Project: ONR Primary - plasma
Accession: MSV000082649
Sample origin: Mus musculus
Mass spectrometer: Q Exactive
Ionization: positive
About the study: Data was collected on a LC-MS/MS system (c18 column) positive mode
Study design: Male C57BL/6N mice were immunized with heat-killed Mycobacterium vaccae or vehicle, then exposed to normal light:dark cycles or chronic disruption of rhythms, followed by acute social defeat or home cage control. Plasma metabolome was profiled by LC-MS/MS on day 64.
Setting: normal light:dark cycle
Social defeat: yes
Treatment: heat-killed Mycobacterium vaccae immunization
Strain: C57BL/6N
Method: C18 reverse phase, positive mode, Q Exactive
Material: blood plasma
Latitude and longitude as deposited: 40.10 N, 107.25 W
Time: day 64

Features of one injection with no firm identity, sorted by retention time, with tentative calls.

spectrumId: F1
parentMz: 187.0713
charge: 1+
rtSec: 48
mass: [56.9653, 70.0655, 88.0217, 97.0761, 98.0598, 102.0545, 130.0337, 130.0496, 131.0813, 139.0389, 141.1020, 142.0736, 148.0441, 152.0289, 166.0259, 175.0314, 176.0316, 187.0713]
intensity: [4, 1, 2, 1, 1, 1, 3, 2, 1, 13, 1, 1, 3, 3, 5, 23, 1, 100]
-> Best ion formula, uncertain: C7H11N2O4+. The call may need more than this one scan.

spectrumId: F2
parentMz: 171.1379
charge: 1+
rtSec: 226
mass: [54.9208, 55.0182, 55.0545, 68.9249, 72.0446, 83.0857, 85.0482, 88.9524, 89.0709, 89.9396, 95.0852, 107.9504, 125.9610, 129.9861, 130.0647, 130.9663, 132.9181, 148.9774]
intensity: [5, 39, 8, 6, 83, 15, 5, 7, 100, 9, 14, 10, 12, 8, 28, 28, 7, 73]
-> Likely formula C10H18O2 ([M+H]+, ion C10H19O2+). Much of the strong signal is not assigned to this ion.

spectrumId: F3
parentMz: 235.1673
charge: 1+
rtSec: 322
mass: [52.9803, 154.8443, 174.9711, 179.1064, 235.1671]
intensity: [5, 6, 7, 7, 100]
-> Best ion formula, uncertain: C13H24NaO2+. This ion alone may not settle the call.

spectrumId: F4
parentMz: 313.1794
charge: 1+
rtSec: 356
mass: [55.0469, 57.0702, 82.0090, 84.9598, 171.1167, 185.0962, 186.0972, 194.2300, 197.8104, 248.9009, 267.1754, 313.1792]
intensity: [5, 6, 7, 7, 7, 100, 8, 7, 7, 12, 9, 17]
ion: [null, "C4H9+", null, null, "C13H15+", "C13H13O+", null, null, null, null, null, "precursor"]
-> Best ion formula, uncertain: C20H25O3+. The call may need more than this one scan.

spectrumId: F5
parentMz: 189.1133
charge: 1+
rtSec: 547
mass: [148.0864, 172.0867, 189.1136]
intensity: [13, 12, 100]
ion: ["C8H10N3+ (loss of C2H3N)", "C10H10N3+ (loss of NH3)", "precursor"]
-> The ion is C10H13N4+. A better scan would help confirm this.
